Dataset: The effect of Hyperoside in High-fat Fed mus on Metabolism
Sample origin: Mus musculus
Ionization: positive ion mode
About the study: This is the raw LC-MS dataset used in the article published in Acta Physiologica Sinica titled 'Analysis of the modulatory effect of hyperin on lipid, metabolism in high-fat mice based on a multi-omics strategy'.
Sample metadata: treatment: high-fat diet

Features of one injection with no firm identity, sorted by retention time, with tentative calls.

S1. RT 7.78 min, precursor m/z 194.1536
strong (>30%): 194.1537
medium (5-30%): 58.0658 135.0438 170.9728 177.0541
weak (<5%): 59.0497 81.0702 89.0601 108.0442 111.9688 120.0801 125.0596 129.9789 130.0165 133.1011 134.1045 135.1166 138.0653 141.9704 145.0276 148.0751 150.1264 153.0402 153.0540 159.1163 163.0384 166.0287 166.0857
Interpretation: Best ion formula, uncertain: C12H20NO+. This spectrum alone may not be enough to confirm it.

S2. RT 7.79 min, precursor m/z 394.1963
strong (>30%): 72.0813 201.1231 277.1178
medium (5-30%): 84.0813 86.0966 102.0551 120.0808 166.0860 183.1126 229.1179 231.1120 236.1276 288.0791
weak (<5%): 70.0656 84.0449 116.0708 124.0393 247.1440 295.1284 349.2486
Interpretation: Tentatively Val-Glu-Phe, CC(C)C(N)C(=O)NC(CCC(=O)O)C(=O)NC(Cc1ccccc1)C(=O)O or a related isomer (C19H27N3O6, [M+H]+). Likely class: Carboxylic acids and derivatives.
Fragment ions: 70.0656 C4H8N+; 72.0813 C4H10N+; 84.0813 C5H10N+; 86.0966 C5H12N+; 102.0551 C4H8NO2+; 120.0808 C8H10N+; 166.0860 C9H12NO2+; 183.1126 C9H15N2O2+; 201.1231 C9H17N2O3+; 229.1179 C10H17N2O4+; 231.1120 C13H15N2O2+; 236.1276 C13H18NO3+; 247.1440 C14H19N2O2+; 277.1178 C14H17N2O4+
Candidates for C19H27N3O6 [M+H]+, with the chance of each: Val-Glu-Phe, CC(C)C(N)C(=O)NC(CCC(=O)O)C(=O)NC(Cc1ccccc1)C(=O)O 0.70; something else 0.30

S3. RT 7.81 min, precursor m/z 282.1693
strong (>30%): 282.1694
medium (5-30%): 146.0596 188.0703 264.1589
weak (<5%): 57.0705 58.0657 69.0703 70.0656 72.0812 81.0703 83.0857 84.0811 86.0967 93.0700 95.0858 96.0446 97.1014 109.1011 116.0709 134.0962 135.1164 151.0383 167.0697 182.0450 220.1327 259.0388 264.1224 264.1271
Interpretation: The ion is C15H24NO4+.
Fragment ions: 57.0705 C4H9+; 58.0657 C3H8N+; 69.0703 C5H9+; 70.0656 C4H8N+; 72.0812 C4H10N+; 81.0703 C6H9+; 83.0857 C6H11+; 84.0811 C5H10N+; 86.0967 C5H12N+; 93.0700 C7H9+; 95.0858 C7H11+; 96.0446 C5H6NO+; 97.1014 C7H13+; 109.1011 C8H13+; 116.0709 C5H10NO2+; 134.0962 C9H12N+; 135.1164 C10H15+; 146.0596 C9H8NO+; 151.0383 C8H7O3+; 167.0697 C9H11O3+; 182.0450 C8H8NO4+; 220.1327 C13H18NO2+ loss of C2H6O2; 264.1589 C15H22NO3+ loss of H2O; 282.1694 C15H24NO4+ (precursor)

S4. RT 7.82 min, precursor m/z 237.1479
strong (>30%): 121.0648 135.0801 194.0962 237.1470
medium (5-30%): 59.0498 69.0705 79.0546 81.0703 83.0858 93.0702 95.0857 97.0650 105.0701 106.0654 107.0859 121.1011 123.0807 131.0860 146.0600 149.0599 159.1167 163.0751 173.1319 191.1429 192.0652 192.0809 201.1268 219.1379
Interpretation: Likely formula C14H20O3 ([M+H]+, ion C14H21O3+).
Fragment ions: 59.0498 C3H7O+; 69.0705 C5H9+; 79.0546 C6H7+; 81.0703 C6H9+; 83.0858 C6H11+; 93.0702 C7H9+; 95.0857 C7H11+; 97.0650 C6H9O+; 105.0701 C8H9+; 107.0859 C8H11+; 121.0648 C8H9O+; 121.1011 C9H13+; 123.0807 C8H11O+; 131.0860 C10H11+; 135.0801 C9H11O+; 149.0599 C9H9O2+ loss of C5H12O; 159.1167 C12H15+ loss of C2H6O3; 163.0751 C10H11O2+ loss of C4H10O; 173.1319 C13H17+ loss of CH2O2 + H2O; 191.1429 C13H19O+ loss of CH2O2; 201.1268 C14H17O+ loss of 2 H2O; 219.1379 C14H19O2+ loss of H2O; 237.1470 C14H21O3+ (precursor)

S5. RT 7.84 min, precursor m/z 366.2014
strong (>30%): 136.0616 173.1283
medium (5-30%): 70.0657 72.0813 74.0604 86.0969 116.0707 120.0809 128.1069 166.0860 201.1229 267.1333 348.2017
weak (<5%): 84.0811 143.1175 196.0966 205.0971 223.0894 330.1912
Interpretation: Likely formula C18H27N3O5 ([M+H]+, ion C18H28N3O5+).

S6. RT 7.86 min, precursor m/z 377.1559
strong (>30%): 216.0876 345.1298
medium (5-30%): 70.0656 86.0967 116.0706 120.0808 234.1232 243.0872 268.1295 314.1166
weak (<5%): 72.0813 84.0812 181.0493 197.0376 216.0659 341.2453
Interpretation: Mass differences fit CH4O to 345.1298. Low-mass fragments fit 120.0808 C8H10N+, 116.0706 C5H10NO2+, 86.0967 C5H12N+. Formula: undetermined. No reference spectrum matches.

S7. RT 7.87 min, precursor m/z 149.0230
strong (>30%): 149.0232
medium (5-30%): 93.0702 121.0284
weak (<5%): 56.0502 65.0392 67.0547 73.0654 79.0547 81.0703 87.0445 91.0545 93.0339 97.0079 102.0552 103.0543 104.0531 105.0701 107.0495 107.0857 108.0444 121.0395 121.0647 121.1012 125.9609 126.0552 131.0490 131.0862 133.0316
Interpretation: The ion is C8H5O3+.

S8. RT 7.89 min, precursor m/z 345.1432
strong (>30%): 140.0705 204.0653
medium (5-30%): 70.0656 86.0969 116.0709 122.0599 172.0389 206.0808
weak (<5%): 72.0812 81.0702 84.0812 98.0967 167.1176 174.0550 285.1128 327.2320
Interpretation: Formula candidates: C18H21N2O5+ 0.55. Top candidate: [M+H]+ of C18H20N2O5. Under C18H21N2O5+: fragment formulas: 285.1128 C17H17O4+, 206.0808 C11H12NO3+, 204.0653 C11H10NO3+, 174.0550 C10H8NO2+, 172.0389 C10H6NO2+, 140.0705 C7H10NO2+, 122.0599 C7H8NO+, 116.0709 C5H10NO2+, 86.0969 C5H12N+, 70.0656 C4H8N+. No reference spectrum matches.

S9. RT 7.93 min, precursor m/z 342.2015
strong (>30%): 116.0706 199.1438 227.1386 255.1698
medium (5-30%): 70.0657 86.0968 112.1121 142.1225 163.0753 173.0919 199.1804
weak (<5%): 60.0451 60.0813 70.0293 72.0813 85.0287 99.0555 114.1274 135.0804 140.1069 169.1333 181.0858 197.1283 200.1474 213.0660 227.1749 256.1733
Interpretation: Likely formula C16H27N3O5 ([M+H]+, ion C16H28N3O5+).
Fragment ions: 70.0657 C4H8N+; 85.0287 C4H5O2+; 86.0968 C5H12N+; 112.1121 C7H14N+; 116.0706 C5H10NO2+; 142.1225 C8H16NO+; 163.0753 C10H11O2+; 173.0919 C7H13N2O3+; 181.0858 C10H13O3+; 199.1438 C10H19N2O2+; 199.1804 C11H23N2O+; 227.1386 C11H19N2O3+; 255.1698 C13H23N2O3+ loss of C3H5NO2

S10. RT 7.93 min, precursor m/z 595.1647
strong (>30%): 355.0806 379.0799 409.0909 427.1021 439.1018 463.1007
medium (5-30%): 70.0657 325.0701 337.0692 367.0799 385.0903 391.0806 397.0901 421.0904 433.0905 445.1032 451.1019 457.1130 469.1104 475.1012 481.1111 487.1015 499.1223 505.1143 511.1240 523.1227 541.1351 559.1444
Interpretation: The ion is C27H31O15+.
Fragment ions: 325.0701 C18H13O6+; 355.0806 C19H15O7+; 367.0799 C20H15O7+; 385.0903 C20H17O8+; 427.1021 C22H19O9+; 433.0905 C24H17O8+; 451.1019 C24H19O9+; 457.1130 C23H21O10+; 463.1007 C25H19O9+; 475.1012 C26H19O9+; 481.1111 C25H21O10+; 499.1223 C25H23O11+ loss of C2H8O4; 511.1240 C26H23O11+ loss of CH8O4; 523.1227 C27H23O11+ loss of H8O4; 541.1351 C27H25O12+ loss of 3 H2O; 559.1444 C27H27O13+ loss of 2 H2O

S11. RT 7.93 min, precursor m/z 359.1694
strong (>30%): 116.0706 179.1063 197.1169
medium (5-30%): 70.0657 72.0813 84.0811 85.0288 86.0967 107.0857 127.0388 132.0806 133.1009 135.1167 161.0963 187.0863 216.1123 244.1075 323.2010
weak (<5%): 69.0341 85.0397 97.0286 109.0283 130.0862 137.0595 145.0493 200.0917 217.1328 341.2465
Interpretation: Mass differences fit C6H10O5 to 197.1169, C6H12O6 to 179.1063. Low-mass fragments fit 135.1167 C10H15+, 133.1009 C10H13+, 132.0806 C9H10N+, 127.0388 C6H7O3+, 116.0706 C5H10NO2+, 107.0857 C8H11+, 86.0967 C5H12N+, 85.0288 C4H5O2+, 84.0811 C5H10N+. Formula: undetermined. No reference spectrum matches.

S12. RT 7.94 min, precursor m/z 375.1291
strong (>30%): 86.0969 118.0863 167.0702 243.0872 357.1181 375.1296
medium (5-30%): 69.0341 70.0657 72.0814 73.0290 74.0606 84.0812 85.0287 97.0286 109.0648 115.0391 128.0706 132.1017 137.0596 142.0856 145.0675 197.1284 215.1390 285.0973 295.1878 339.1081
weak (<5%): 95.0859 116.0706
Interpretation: Best ion formula, uncertain: C17H19N4O6+. Likely class: Pteridines and derivatives.
Fragment ions: 69.0341 C4H5O+; 70.0657 C4H8N+; 72.0814 C4H10N+; 73.0290 C3H5O2+; 74.0606 C3H8NO+; 84.0812 C5H10N+; 85.0287 C4H5O2+; 86.0969 C5H12N+; 95.0859 C7H11+; 97.0286 C5H5O2+; 109.0648 C7H9O+; 115.0391 C5H7O3+; 118.0863 C5H12NO2+; 128.0706 C6H10NO2+; 137.0596 C8H9O2+; 142.0856 C7H12NO2+; 167.0702 C9H11O3+; 243.0872 C12H11N4O2+; 285.0973 C14H13N4O3+ loss of C3H6O3; 339.1081 C17H15N4O4+ loss of 2 H2O; 357.1181 C17H17N4O5+ loss of H2O; 375.1296 C17H19N4O6+ (precursor)
Candidates for C17H18N4O6 [M+H]+, with the chance of each: Vitamin B2 aldehyde, Cc1cc2nc3c(=O)[nH]c(=O)nc-3n(CC(O)C(O)C(O)C=O)c2cc1C 0.28; Cc1cc2nc3c(=O)[nH]c(=O)nc-3n(CC3OC(O)C(O)C3O)c2cc1C 0.12; 1-(a-ribofuranosyl)-lumichrome, Cc1cc2nc3c(=O)[nH]c(=O)n(C4OC(CO)C(O)C4O)c3nc2cc1C 0.05; something else 0.55

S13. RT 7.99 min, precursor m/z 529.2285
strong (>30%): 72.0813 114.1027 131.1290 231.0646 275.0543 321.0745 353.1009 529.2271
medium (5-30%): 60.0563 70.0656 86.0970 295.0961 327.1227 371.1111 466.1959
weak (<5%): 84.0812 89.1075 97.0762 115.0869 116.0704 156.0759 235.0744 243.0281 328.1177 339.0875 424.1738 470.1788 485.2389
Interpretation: Best ion formula, uncertain: C26H33N4O8+.
Fragment ions: 70.0656 C4H8N+; 72.0813 C4H10N+; 86.0970 C5H12N+; 114.1027 C5H12N3+; 131.1290 C5H15N4+; 231.0646 C13H11O4+; 275.0543 C14H11O6+; 295.0961 C18H15O4+; 327.1227 C19H19O5+; 353.1009 C20H17O6+; 371.1111 C18H17N3O6+•; 466.1959 C25H28N3O6+ loss of CH5NO2; 529.2271 C26H33N4O8+ (precursor)

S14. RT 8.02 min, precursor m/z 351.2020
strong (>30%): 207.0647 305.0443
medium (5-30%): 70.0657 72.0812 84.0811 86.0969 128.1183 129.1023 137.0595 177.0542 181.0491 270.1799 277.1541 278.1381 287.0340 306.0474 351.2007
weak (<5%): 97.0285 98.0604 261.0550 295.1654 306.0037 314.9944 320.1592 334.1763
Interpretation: Best ion formula, uncertain: C17H27N4O4+. Much of the strong signal is not assigned to this ion.

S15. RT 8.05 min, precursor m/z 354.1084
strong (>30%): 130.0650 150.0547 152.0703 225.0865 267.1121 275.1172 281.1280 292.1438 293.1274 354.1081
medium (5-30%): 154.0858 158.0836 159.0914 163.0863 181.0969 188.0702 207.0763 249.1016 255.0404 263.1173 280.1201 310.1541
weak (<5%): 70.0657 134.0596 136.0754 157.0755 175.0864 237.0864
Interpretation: Reads as metal adduct ion.

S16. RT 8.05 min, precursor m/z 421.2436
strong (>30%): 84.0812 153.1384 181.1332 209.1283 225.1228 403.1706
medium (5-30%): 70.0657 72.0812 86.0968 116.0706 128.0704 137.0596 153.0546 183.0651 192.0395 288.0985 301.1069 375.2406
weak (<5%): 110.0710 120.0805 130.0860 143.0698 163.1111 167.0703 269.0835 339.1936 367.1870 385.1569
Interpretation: Best ion formula, uncertain: C21H33N4O5+.
Fragment ions: 70.0657 C4H8N+; 72.0812 C4H10N+; 84.0812 C5H10N+; 86.0968 C5H12N+; 110.0710 C5H8N3+; 116.0706 C5H10NO2+; 120.0805 C8H10N+; 128.0704 C6H10NO2+; 137.0596 C8H9O2+; 153.0546 C8H9O3+; 153.1384 C9H17N2+; 181.1332 C10H17N2O+; 183.0651 C9H11O4+; 192.0395 C8H6N3O3+; 209.1283 C11H17N2O2+; 225.1228 C11H17N2O3+; 288.0985 C16H16O5+•

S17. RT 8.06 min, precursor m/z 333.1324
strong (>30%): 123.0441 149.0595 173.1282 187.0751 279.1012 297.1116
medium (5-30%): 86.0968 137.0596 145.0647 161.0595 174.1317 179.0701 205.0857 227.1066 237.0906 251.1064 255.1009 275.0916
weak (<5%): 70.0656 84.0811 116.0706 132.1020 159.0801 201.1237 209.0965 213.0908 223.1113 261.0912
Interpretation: Mass differences fit 2 H2O to 297.1116, 3 H2O to 279.1012, C6H10O4 to 187.0751. Low-mass fragments fit 173.1282 C8H17N2O2+, 137.0596 C8H9O2+, 123.0441 C7H7O2+, 86.0968 C5H12N+. Formula: undetermined. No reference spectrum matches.

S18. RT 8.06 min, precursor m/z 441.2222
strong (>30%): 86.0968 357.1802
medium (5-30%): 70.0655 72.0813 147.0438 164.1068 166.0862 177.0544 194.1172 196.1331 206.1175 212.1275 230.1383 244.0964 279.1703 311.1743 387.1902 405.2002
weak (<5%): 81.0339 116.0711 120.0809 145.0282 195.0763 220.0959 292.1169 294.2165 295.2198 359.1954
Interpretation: Low-mass fragments fit 166.0862 C9H12NO2+, 164.1068 C10H14NO+, 86.0968 C5H12N+, 70.0655 C4H8N+. Possible markers: 86.0968 (leucine or isoleucine immonium). Formula candidates: C21H33N2O8+ 0.40. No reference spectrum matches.

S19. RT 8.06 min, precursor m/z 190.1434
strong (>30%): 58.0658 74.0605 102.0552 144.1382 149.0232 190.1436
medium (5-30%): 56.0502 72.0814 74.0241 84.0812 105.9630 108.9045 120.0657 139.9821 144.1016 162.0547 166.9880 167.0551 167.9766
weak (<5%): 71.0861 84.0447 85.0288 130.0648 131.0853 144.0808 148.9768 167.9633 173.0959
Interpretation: Likely formula C9H19NO3 ([M+H]+, ion C9H20NO3+). Likely class: Carboxylic acids and derivatives.
Fragment ions: 56.0502 C3H6N+; 58.0658 C3H8N+; 72.0814 C4H10N+; 74.0241 C2H4NO2+; 74.0605 C3H8NO+; 84.0812 C5H10N+; 102.0552 C4H8NO2+ loss of C5H12O; 120.0657 C4H10NO3+ loss of C5H10; 144.1016 C7H14NO2+ loss of C2H6O; 144.1382 C8H18NO+ loss of CH2O2; 190.1436 C9H20NO3+ (precursor)
